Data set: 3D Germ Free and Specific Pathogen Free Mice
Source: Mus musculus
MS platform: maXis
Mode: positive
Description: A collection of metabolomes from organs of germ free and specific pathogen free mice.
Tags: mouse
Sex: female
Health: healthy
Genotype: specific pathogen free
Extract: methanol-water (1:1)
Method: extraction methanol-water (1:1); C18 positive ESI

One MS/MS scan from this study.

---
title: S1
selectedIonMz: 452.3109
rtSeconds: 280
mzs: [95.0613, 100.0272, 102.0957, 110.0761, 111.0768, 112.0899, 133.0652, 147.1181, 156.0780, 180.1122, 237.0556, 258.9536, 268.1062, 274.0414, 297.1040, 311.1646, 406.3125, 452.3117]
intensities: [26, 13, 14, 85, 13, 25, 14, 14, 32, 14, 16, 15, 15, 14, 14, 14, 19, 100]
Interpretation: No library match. Formula: undetermined. Fragments with one fitting formula: 95.0613 C5H7N2+.
